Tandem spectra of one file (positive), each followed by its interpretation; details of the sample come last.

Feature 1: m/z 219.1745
89.060[100.0] 219.174[66.5](C15H23O+ precursor) 161.133[61.6](C12H17+ (C3H6O lost))
201.164[60.0](C15H21+ (H2O lost)) 201.127[45.6] 173.133[32.2](C13H17+ (C2H6O lost))
82.945[26.8] 145.102[23.9](C11H13+ (C4H10O lost)) 159.117[23.3](C12H15+ (C3H8O lost))
101.096[18.2](C6H13O+) 119.085[17.5](C9H11+) 133.101[17.0](C10H13+ (C5H10O lost))
107.070[16.7] 131.086[16.0](C10H11+ (C5H12O lost)) 83.086[15.0](C6H11+)
107.086[13.0](C8H11+) 121.101[12.0](C9H13+ (C6H10O lost)) 105.070[11.7](C8H9+)
Annotation: Ion formula C15H23O+; adduct and structure open. RT = 10.1 min

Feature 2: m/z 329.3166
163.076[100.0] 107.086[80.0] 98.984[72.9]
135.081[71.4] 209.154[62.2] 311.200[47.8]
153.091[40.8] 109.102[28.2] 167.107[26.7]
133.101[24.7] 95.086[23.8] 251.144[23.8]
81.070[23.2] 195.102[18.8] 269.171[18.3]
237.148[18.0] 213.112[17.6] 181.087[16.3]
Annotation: Tentative composition C19H41N2O2+. This spectrum alone may not be enough to confirm it. RT = 10.4 min

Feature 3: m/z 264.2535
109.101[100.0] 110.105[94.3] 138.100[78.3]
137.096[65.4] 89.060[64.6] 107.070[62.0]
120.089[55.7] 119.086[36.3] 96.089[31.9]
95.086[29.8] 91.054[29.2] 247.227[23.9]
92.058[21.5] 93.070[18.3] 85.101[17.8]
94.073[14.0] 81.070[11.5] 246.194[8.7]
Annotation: Tentative composition C14H34NO3+. This ion alone may not settle the call. RT = 10.5 min

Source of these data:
Source given for the study: environmental samples
MS platform: Q Exactive
Study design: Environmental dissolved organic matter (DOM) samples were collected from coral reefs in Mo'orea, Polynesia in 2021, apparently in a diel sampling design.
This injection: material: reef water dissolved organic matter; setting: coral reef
Project: Moorea2021 Diel PearlJam Recharge
Repository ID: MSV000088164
